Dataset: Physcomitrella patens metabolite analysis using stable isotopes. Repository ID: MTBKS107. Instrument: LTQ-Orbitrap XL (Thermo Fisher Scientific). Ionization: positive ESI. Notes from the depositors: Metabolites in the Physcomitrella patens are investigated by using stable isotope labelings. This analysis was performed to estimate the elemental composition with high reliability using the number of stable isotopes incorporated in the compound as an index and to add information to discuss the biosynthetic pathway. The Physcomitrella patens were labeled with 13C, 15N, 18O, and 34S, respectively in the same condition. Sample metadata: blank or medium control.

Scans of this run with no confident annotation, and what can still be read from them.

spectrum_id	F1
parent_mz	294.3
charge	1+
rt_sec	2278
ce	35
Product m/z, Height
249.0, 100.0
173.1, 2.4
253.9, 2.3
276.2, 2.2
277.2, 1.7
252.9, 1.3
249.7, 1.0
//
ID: Best ion formula, uncertain: C15H36NO4+. The call may need more than this one scan.

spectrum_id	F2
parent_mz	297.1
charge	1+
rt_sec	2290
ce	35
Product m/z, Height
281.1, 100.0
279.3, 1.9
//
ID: Reads as siloxane background ion. A better scan would help confirm this. Estimated probability 0.93.

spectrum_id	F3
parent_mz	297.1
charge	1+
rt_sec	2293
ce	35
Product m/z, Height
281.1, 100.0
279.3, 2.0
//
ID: Reads as siloxane background ion. A better scan would help confirm this. Estimated probability 0.93.

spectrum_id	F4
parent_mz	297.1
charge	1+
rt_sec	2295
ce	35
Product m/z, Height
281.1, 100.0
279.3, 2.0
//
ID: Reads as siloxane background ion. A better scan would help confirm this. Estimated probability 0.93.

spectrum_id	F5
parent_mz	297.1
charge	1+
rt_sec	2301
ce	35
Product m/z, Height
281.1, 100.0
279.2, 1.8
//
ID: Reads as siloxane background ion. A better scan would help confirm this. Estimated probability 0.93.

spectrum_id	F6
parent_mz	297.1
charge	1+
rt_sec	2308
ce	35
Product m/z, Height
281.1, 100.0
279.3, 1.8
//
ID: Reads as siloxane background ion. A better scan would help confirm this. Estimated probability 0.93.

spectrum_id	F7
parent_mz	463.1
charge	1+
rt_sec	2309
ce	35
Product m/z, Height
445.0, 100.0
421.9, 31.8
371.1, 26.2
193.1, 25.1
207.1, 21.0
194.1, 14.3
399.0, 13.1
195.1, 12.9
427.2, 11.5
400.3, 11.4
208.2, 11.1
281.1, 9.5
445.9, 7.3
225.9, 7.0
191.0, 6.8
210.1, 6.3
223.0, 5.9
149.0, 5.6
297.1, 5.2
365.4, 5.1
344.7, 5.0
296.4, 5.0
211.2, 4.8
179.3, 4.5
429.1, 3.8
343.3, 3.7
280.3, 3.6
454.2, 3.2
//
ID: Best ion formula, uncertain: C23H22F3N2O3S+. The call may need more than this one scan.

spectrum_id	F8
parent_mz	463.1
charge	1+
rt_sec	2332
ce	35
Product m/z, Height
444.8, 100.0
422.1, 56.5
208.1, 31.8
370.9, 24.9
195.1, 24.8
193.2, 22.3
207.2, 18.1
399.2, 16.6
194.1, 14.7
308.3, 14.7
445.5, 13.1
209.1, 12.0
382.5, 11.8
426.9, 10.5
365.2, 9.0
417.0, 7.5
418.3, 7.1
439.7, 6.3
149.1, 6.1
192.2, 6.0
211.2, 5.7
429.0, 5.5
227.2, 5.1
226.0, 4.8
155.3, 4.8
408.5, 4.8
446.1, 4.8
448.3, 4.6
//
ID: Best ion formula, uncertain: C23H22F3N2O3S+. The call may need more than this one scan.

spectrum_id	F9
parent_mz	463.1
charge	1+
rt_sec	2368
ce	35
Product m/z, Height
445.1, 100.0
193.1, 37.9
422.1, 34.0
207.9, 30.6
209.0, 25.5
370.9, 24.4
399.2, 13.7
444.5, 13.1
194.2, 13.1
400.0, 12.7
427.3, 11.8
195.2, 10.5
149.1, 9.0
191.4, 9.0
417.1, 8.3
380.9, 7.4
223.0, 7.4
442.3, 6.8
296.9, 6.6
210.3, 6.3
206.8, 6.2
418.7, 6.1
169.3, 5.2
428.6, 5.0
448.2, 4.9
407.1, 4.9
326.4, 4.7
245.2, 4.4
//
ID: Best ion formula, uncertain: C23H22F3N2O3S+. The call may need more than this one scan. Estimated probability 0.56.

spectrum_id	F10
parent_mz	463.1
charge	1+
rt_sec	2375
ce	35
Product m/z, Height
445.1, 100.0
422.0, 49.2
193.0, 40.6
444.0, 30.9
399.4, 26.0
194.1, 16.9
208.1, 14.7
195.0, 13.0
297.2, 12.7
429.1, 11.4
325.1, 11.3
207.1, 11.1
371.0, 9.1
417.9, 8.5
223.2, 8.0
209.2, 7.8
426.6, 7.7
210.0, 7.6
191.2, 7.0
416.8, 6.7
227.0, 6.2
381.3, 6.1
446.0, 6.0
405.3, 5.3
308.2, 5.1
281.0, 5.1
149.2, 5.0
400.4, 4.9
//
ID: Best ion formula, uncertain: C23H22F3N2O3S+. The call may need more than this one scan.

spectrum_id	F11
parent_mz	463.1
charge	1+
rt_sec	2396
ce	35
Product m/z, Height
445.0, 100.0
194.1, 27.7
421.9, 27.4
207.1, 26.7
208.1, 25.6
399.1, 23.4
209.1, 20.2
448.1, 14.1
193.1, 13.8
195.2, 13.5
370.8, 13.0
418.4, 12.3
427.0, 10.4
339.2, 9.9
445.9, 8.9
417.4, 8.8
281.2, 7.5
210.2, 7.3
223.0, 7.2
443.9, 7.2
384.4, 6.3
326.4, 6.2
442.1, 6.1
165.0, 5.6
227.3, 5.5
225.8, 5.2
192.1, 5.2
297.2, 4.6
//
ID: Best ion formula, uncertain: C23H22F3N2O3S+. The call may need more than this one scan.

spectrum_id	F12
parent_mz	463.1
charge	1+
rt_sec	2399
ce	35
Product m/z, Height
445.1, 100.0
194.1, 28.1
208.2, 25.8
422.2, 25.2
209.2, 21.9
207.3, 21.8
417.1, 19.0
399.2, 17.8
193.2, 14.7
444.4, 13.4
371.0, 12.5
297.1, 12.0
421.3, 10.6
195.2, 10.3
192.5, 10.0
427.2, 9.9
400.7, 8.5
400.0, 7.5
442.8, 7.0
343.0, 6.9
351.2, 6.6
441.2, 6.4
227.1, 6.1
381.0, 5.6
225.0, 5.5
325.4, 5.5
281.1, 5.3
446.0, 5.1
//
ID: Best ion formula, uncertain: C23H22F3N2O3S+. The call may need more than this one scan.

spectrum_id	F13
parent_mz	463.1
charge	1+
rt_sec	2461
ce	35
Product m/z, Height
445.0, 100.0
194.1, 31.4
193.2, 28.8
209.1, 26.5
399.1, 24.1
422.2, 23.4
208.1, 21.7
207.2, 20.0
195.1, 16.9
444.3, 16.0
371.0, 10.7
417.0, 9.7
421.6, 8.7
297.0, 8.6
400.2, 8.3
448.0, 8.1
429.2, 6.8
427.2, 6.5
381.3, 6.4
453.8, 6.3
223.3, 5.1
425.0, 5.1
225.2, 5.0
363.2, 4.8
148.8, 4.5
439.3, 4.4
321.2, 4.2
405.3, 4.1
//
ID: Best ion formula, uncertain: C23H22F3N2O3S+. The call may need more than this one scan.

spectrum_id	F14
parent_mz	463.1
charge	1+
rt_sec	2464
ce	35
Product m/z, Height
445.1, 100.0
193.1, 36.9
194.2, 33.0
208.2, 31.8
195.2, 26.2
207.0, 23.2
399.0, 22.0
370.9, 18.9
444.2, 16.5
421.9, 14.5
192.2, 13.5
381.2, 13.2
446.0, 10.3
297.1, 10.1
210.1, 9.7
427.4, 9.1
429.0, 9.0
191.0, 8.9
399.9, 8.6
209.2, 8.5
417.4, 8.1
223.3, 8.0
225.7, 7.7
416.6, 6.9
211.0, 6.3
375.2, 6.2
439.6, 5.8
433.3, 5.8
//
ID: Best ion formula, uncertain: C23H22F3N2O3S+. The call may need more than this one scan.

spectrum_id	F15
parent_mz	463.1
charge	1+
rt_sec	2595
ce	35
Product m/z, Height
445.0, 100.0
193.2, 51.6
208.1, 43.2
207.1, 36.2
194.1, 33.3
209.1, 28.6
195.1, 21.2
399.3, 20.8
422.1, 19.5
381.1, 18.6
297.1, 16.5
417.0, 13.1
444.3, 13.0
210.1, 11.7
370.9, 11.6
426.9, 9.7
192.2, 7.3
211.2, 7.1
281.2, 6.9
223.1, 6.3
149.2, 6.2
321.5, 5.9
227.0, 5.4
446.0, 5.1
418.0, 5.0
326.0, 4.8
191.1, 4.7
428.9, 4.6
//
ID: Best ion formula, uncertain: C23H22F3N2O3S+. The call may need more than this one scan.

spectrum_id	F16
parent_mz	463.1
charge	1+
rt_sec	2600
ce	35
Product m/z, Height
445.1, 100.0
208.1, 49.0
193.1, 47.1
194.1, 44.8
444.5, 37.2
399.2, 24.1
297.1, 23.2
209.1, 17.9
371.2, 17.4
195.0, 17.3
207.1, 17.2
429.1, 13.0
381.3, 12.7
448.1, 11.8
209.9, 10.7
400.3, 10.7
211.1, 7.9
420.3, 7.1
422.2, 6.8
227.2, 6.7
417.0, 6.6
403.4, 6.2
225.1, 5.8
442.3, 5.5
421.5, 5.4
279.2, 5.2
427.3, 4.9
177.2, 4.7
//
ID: Best ion formula, uncertain: C23H22F3N2O3S+. The call may need more than this one scan.

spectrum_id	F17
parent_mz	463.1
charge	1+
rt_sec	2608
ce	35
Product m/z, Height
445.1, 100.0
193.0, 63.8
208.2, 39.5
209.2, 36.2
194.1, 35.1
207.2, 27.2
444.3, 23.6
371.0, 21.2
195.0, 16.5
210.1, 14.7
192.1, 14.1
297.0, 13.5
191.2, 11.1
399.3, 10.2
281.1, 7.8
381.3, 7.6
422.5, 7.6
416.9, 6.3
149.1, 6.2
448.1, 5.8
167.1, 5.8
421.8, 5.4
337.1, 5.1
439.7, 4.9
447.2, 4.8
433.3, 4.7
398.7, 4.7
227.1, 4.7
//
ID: Best ion formula, uncertain: C23H22F3N2O3S+. The call may need more than this one scan.

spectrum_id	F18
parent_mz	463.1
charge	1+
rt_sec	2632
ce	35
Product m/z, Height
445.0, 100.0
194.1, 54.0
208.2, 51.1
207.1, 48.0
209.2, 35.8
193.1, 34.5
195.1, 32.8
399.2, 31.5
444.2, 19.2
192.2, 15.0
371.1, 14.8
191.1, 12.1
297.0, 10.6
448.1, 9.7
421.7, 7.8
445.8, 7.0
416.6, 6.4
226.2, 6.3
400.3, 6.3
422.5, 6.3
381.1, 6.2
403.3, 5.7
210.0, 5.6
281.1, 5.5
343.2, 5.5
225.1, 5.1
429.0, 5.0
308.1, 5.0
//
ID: Best ion formula, uncertain: C23H22F3N2O3S+. The call may need more than this one scan.

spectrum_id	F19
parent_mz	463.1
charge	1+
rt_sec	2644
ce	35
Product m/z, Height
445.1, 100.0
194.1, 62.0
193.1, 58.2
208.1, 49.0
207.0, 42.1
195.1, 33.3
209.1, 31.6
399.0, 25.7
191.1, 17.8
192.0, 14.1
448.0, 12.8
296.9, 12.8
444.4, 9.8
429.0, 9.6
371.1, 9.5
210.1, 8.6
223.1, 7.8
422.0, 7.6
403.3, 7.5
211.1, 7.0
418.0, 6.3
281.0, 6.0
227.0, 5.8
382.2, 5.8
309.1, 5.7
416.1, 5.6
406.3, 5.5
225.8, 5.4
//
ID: Best ion formula, uncertain: C23H22F3N2O3S+. The call may need more than this one scan. Estimated probability 0.82.
